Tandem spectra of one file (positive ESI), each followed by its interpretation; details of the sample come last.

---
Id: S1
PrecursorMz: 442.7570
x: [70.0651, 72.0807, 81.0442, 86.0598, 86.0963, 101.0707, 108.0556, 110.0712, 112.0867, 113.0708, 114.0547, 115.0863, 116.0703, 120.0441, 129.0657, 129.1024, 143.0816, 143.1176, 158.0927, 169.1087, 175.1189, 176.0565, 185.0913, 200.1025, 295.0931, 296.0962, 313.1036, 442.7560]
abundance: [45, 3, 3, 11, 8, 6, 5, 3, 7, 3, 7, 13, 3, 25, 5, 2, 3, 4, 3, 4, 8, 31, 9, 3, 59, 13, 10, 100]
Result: Small ions: 143.1176 C7H15N2O+, 129.0657 C5H9N2O2+, 116.0703 C5H10NO2+, 115.0863 C5H11N2O+, 114.0547 C5H8NO2+, 113.0708 C5H9N2O+, 112.0867 C5H10N3+, 108.0556 C5H6N3+, 101.0707 C4H9N2O+, 86.0963 C5H12N+, 86.0598 C4H8NO+, 70.0651 C4H8N+. Often a marker: 70.0651 (proline immonium); isomers are possible. tR 196 s.

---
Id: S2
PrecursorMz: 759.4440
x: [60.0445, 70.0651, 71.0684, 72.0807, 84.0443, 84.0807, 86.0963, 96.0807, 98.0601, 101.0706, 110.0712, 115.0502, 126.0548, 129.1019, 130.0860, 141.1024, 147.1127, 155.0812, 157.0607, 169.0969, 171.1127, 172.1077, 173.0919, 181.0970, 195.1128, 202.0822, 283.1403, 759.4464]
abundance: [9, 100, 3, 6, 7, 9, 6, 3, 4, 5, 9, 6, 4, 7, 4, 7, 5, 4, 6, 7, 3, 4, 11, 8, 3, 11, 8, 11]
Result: Small ions: 173.0919 C7H13N2O3+, 169.0969 C8H13N2O2+, 157.0607 C6H9N2O3+, 141.1024 C7H13N2O+, 115.0502 C4H7N2O2+, 110.0712 C5H8N3+, 101.0706 C4H9N2O+, 86.0963 C5H12N+, 84.0807 C5H10N+, 84.0443 C4H6NO+, 72.0807 C4H10N+, 70.0651 C4H8N+, 60.0445 C2H6NO+. Often a marker: 70.0651 (proline immonium); isomers are possible. tR 209 s.

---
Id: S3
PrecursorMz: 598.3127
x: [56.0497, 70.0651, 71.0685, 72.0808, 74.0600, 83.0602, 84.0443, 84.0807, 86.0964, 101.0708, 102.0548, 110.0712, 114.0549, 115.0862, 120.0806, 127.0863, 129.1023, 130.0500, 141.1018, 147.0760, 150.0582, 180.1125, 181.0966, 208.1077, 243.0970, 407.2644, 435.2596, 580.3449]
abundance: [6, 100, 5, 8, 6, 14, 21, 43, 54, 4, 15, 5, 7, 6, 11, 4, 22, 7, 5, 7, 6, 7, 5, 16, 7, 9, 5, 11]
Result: Small ions: 147.0760 C5H11N2O3+, 130.0500 C5H8NO3+, 115.0862 C5H11N2O+, 114.0549 C5H8NO2+, 102.0548 C4H8NO2+, 86.0964 C5H12N+, 84.0807 C5H10N+, 84.0443 C4H6NO+, 83.0602 C4H7N2+, 74.0600 C3H8NO+, 72.0808 C4H10N+, 70.0651 C4H8N+, 56.0497 C3H6N+. Often a marker: 86.0964 (leucine or isoleucine immonium), 84.0807 (lysine or pipecolate immonium), 84.0443 (glutamate or glutamine fragment); isomers are possible. tR 227 s.

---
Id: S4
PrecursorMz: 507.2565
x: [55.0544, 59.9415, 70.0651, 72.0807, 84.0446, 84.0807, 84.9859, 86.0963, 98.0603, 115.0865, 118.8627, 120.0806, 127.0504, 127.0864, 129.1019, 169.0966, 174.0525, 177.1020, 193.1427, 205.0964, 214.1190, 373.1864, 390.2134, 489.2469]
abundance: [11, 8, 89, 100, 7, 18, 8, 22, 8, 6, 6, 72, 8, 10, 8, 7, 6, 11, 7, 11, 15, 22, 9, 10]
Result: Small ions: 127.0864 C6H11N2O+, 127.0504 C5H7N2O2+, 115.0865 C5H11N2O+, 98.0603 C5H8NO+, 86.0963 C5H12N+, 84.0807 C5H10N+, 84.0446 C4H6NO+, 72.0807 C4H10N+, 70.0651 C4H8N+, 55.0544 C4H7+. Often a marker: 86.0963 (leucine or isoleucine immonium), 84.0807 (lysine or pipecolate immonium), 70.0651 (proline immonium); isomers are possible. Ranked ion formulas (unconfirmed): C23H35N6O7+ 0.16. tR 230 s.

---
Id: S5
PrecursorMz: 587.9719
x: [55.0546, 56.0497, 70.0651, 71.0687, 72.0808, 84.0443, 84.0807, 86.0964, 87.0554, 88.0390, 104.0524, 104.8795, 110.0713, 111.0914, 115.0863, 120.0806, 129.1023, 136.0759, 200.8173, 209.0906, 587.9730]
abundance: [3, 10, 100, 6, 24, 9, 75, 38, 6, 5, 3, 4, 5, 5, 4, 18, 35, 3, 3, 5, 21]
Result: Small ions: 111.0914 C6H11N2+, 88.0390 C3H6NO2+, 87.0554 C3H7N2O+, 86.0964 C5H12N+, 84.0807 C5H10N+, 84.0443 C4H6NO+, 72.0808 C4H10N+, 70.0651 C4H8N+, 56.0497 C3H6N+. Often a marker: 86.0964 (leucine or isoleucine immonium), 84.0807 (lysine or pipecolate immonium), 70.0651 (proline immonium); isomers are possible. tR 231 s.

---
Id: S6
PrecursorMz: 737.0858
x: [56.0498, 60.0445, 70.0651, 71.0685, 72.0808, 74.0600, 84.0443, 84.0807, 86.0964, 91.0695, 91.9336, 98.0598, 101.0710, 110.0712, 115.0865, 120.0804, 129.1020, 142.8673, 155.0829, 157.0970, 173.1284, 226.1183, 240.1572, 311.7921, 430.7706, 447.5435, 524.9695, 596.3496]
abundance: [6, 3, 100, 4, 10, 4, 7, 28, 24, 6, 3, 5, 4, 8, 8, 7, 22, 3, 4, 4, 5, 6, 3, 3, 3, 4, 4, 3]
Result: Small ions: 115.0865 C5H11N2O+, 110.0712 C5H8N3+, 86.0964 C5H12N+, 84.0807 C5H10N+, 84.0443 C4H6NO+, 72.0808 C4H10N+, 70.0651 C4H8N+, 56.0498 C3H6N+. Often a marker: 86.0964 (leucine or isoleucine immonium), 84.0807 (lysine or pipecolate immonium), 70.0651 (proline immonium); isomers are possible. tR 239 s.

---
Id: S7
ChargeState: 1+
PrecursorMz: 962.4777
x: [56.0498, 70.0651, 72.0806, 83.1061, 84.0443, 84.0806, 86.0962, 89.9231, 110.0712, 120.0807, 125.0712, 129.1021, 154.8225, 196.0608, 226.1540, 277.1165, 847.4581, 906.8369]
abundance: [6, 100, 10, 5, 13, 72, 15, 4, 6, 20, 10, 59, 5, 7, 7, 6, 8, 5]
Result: Small ions: 125.0712 C6H9N2O+, 110.0712 C5H8N3+, 86.0962 C5H12N+, 84.0806 C5H10N+, 84.0443 C4H6NO+, 72.0806 C4H10N+, 70.0651 C4H8N+, 56.0498 C3H6N+. Often a marker: 86.0962 (leucine or isoleucine immonium), 84.0806 (lysine or pipecolate immonium), 70.0651 (proline immonium); isomers are possible. tR 243 s.

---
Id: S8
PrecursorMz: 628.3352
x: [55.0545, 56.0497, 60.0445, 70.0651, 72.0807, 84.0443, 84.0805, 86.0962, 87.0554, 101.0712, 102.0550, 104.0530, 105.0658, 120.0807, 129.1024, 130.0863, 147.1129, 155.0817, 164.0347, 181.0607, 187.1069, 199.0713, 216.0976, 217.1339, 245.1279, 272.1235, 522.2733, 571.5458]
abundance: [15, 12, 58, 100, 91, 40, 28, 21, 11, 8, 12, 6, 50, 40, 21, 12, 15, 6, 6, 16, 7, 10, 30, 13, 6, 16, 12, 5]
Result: Small ions: 155.0817 C7H11N2O2+, 147.1129 C6H15N2O2+, 130.0863 C6H12NO2+, 105.0658 C3H9N2O2+, 102.0550 C4H8NO2+, 101.0712 C4H9N2O+, 87.0554 C3H7N2O+, 86.0962 C5H12N+, 84.0805 C5H10N+, 84.0443 C4H6NO+, 72.0807 C4H10N+, 70.0651 C4H8N+, 60.0445 C2H6NO+, 56.0497 C3H6N+, 55.0545 C4H7+. Often a marker: 86.0962 (leucine or isoleucine immonium), 84.0805 (lysine or pipecolate immonium), 84.0443 (glutamate or glutamine fragment); isomers are possible. tR 244 s.

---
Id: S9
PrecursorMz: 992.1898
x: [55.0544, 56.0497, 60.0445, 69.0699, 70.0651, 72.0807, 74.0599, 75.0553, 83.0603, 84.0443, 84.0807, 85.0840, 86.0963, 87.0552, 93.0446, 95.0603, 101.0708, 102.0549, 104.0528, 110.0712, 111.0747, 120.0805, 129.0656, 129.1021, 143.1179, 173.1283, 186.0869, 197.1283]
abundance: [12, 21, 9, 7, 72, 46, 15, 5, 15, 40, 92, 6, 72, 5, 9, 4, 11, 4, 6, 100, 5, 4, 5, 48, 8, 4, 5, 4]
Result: Small ions: 143.1179 C7H15N2O+, 110.0712 C5H8N3+, 101.0708 C4H9N2O+, 93.0446 C5H5N2+, 87.0552 C3H7N2O+, 86.0963 C5H12N+, 84.0807 C5H10N+, 84.0443 C4H6NO+, 83.0603 C4H7N2+, 74.0599 C3H8NO+, 72.0807 C4H10N+, 70.0651 C4H8N+, 69.0699 C5H9+, 60.0445 C2H6NO+, 56.0497 C3H6N+, 55.0544 C4H7+. Often a marker: 110.0712 (histidine immonium), 86.0963 (leucine or isoleucine immonium), 84.0807 (lysine or pipecolate immonium); isomers are possible. tR 251 s.

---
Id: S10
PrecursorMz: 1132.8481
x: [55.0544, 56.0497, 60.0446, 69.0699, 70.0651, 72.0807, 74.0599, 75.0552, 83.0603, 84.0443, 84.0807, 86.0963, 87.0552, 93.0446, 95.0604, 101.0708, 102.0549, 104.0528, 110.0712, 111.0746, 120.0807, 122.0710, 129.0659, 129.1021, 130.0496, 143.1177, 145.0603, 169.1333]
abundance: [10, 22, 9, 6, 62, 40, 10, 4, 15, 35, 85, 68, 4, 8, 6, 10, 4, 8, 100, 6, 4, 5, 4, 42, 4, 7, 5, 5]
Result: Small ions: 145.0603 C5H9N2O3+, 143.1177 C7H15N2O+, 110.0712 C5H8N3+, 101.0708 C4H9N2O+, 95.0604 C5H7N2+, 93.0446 C5H5N2+, 86.0963 C5H12N+, 84.0807 C5H10N+, 84.0443 C4H6NO+, 83.0603 C4H7N2+, 74.0599 C3H8NO+, 72.0807 C4H10N+, 70.0651 C4H8N+, 69.0699 C5H9+, 60.0446 C2H6NO+, 56.0497 C3H6N+, 55.0544 C4H7+. Often a marker: 110.0712 (histidine immonium), 86.0963 (leucine or isoleucine immonium), 84.0807 (lysine or pipecolate immonium); isomers are possible. tR 252 s.

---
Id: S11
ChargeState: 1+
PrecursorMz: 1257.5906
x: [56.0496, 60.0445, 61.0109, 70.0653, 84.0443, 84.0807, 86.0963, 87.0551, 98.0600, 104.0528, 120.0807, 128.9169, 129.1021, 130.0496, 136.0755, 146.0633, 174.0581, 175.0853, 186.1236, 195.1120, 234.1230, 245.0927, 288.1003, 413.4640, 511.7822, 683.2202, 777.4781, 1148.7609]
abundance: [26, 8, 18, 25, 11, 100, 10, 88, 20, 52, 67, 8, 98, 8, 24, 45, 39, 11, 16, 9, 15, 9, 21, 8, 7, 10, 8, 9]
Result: Small ions: 130.0496 C5H8NO3+, 98.0600 C5H8NO+, 87.0551 C3H7N2O+, 86.0963 C5H12N+, 84.0807 C5H10N+, 84.0443 C4H6NO+, 70.0653 C4H8N+, 60.0445 C2H6NO+, 56.0496 C3H6N+. Often a marker: 84.0807 (lysine or pipecolate immonium), 70.0653 (proline immonium); isomers are possible. tR 258 s.

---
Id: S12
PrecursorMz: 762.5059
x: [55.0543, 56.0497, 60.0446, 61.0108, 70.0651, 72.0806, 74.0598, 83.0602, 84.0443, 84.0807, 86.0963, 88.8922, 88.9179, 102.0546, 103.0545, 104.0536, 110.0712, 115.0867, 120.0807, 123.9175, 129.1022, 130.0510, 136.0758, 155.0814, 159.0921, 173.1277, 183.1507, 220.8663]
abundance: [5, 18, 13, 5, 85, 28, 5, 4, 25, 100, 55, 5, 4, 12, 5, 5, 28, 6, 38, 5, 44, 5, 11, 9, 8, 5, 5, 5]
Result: Small ions: 159.0921 C10H11N2+, 155.0814 C7H11N2O2+, 115.0867 C5H11N2O+, 110.0712 C5H8N3+, 103.0545 C8H7+, 102.0546 C4H8NO2+, 86.0963 C5H12N+, 84.0807 C5H10N+, 84.0443 C4H6NO+, 74.0598 C3H8NO+, 72.0806 C4H10N+, 70.0651 C4H8N+, 60.0446 C2H6NO+, 56.0497 C3H6N+. Often a marker: 110.0712 (histidine immonium), 86.0963 (leucine or isoleucine immonium), 84.0807 (lysine or pipecolate immonium); isomers are possible. tR 263 s.

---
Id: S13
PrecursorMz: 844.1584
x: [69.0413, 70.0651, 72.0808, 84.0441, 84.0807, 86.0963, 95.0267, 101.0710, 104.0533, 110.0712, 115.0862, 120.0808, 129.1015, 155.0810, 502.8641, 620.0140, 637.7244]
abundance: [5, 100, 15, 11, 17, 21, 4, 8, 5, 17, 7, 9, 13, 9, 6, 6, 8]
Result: Small ions: 115.0862 C5H11N2O+, 110.0712 C5H8N3+, 101.0710 C4H9N2O+, 86.0963 C5H12N+, 84.0807 C5H10N+, 84.0441 C4H6NO+, 72.0808 C4H10N+, 70.0651 C4H8N+. Often a marker: 110.0712 (histidine immonium), 86.0963 (leucine or isoleucine immonium), 84.0807 (lysine or pipecolate immonium); isomers are possible. tR 264 s.

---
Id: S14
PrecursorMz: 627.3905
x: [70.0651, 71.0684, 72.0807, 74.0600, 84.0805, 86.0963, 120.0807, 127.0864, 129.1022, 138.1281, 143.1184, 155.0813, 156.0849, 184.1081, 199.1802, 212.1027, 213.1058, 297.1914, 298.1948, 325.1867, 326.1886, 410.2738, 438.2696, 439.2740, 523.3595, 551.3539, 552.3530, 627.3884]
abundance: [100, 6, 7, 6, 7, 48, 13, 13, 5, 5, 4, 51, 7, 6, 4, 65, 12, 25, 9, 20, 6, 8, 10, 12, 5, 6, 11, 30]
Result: C29H52N7O8+; most likely C29H51N7O8 as [M+H]+. No structure assigned. Likely class: Polypeptides. The selected precursor is its M+1 isotope peak. tR 271 s.

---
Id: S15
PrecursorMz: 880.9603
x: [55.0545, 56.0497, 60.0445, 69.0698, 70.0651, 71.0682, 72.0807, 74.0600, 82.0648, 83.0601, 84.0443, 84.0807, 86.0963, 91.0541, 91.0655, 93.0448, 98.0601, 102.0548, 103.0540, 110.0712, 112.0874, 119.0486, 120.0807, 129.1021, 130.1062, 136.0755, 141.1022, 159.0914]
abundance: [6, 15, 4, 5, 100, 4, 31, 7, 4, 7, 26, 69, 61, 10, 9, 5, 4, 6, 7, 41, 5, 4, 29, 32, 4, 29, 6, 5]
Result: Small ions: 159.0914 C10H11N2+, 141.1022 C7H13N2O+, 110.0712 C5H8N3+, 103.0540 C8H7+, 102.0548 C4H8NO2+, 93.0448 C5H5N2+, 91.0541 C7H7+, 86.0963 C5H12N+, 84.0807 C5H10N+, 84.0443 C4H6NO+, 83.0601 C4H7N2+, 74.0600 C3H8NO+, 72.0807 C4H10N+, 70.0651 C4H8N+, 56.0497 C3H6N+, 55.0545 C4H7+. Often a marker: 110.0712 (histidine immonium), 86.0963 (leucine or isoleucine immonium), 84.0807 (lysine or pipecolate immonium); isomers are possible. tR 284 s.

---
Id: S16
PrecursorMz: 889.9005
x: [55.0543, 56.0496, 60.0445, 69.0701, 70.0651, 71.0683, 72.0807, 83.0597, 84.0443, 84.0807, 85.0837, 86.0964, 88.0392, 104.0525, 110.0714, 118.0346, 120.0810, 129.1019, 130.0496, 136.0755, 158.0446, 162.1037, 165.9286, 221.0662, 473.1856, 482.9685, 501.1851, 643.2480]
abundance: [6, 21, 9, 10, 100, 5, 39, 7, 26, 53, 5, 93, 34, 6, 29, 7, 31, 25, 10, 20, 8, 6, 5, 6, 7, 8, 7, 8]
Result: Small ions: 158.0446 C6H8NO4+, 130.0496 C5H8NO3+, 110.0714 C5H8N3+, 88.0392 C3H6NO2+, 86.0964 C5H12N+, 84.0807 C5H10N+, 84.0443 C4H6NO+, 83.0597 C4H7N2+, 72.0807 C4H10N+, 70.0651 C4H8N+, 69.0701 C5H9+, 60.0445 C2H6NO+, 56.0496 C3H6N+, 55.0543 C4H7+. Often a marker: 110.0714 (histidine immonium), 86.0964 (leucine or isoleucine immonium), 84.0807 (lysine or pipecolate immonium); isomers are possible. tR 285 s.

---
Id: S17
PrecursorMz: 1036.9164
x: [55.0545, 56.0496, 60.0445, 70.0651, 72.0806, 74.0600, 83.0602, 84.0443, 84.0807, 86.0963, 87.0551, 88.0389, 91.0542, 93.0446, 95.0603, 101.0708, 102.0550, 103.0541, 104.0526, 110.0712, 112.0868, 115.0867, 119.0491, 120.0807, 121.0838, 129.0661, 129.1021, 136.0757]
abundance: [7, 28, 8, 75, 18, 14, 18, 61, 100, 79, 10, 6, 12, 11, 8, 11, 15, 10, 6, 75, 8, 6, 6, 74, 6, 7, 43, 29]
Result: Small ions: 129.0661 C5H9N2O2+, 115.0867 C5H11N2O+, 112.0868 C5H10N3+, 110.0712 C5H8N3+, 103.0541 C8H7+, 102.0550 C4H8NO2+, 101.0708 C4H9N2O+, 95.0603 C5H7N2+, 93.0446 C5H5N2+, 91.0542 C7H7+, 88.0389 C3H6NO2+, 87.0551 C3H7N2O+, 86.0963 C5H12N+, 84.0807 C5H10N+, 84.0443 C4H6NO+, 83.0602 C4H7N2+, 74.0600 C3H8NO+, 72.0806 C4H10N+, 70.0651 C4H8N+, 60.0445 C2H6NO+, 56.0496 C3H6N+, 55.0545 C4H7+. Often a marker: 110.0712 (histidine immonium), 86.0963 (leucine or isoleucine immonium), 84.0807 (lysine or pipecolate immonium); isomers are possible. tR 286 s.

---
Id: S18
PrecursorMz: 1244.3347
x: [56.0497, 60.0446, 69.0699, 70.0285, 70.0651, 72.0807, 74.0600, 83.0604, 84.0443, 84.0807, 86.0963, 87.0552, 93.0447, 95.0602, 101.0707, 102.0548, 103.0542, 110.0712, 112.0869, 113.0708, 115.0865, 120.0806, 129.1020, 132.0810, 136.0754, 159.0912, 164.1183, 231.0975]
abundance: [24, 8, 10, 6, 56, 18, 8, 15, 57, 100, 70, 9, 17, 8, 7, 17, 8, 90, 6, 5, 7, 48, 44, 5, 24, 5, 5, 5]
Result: Small ions: 132.0810 C9H10N+, 115.0865 C5H11N2O+, 112.0869 C5H10N3+, 110.0712 C5H8N3+, 103.0542 C8H7+, 102.0548 C4H8NO2+, 101.0707 C4H9N2O+, 95.0602 C5H7N2+, 93.0447 C5H5N2+, 87.0552 C3H7N2O+, 86.0963 C5H12N+, 84.0807 C5H10N+, 84.0443 C4H6NO+, 83.0604 C4H7N2+, 74.0600 C3H8NO+, 72.0807 C4H10N+, 70.0651 C4H8N+, 70.0285 C3H4NO+, 69.0699 C5H9+, 60.0446 C2H6NO+, 56.0497 C3H6N+. Often a marker: 110.0712 (histidine immonium), 86.0963 (leucine or isoleucine immonium), 84.0807 (lysine or pipecolate immonium); isomers are possible. tR 286 s.

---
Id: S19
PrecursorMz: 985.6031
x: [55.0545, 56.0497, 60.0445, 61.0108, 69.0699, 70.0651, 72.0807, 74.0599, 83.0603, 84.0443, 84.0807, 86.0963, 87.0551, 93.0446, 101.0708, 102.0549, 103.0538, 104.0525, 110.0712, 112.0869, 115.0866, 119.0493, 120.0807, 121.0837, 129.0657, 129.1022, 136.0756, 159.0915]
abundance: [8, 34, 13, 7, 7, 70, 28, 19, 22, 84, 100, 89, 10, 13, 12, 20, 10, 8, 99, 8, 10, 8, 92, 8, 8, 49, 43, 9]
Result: Small ions: 159.0915 C10H11N2+, 129.0657 C5H9N2O2+, 115.0866 C5H11N2O+, 112.0869 C5H10N3+, 110.0712 C5H8N3+, 103.0538 C8H7+, 102.0549 C4H8NO2+, 101.0708 C4H9N2O+, 93.0446 C5H5N2+, 87.0551 C3H7N2O+, 86.0963 C5H12N+, 84.0807 C5H10N+, 84.0443 C4H6NO+, 83.0603 C4H7N2+, 74.0599 C3H8NO+, 72.0807 C4H10N+, 70.0651 C4H8N+, 69.0699 C5H9+, 60.0445 C2H6NO+, 56.0497 C3H6N+, 55.0545 C4H7+. Often a marker: 110.0712 (histidine immonium), 86.0963 (leucine or isoleucine immonium), 84.0807 (lysine or pipecolate immonium); isomers are possible. tR 287 s.

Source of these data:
Organism: Mus musculus
Acquired on: Q Exactive
Study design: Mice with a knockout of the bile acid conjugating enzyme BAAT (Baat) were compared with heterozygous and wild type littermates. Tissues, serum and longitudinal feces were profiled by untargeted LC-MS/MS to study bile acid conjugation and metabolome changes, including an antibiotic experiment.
Material: liver
Genotype: wild type
Extract: 70% methanol
Data set: BAAT knockout mouse metabolome
Tags: Mouse, bile acid, BAAT
MassIVE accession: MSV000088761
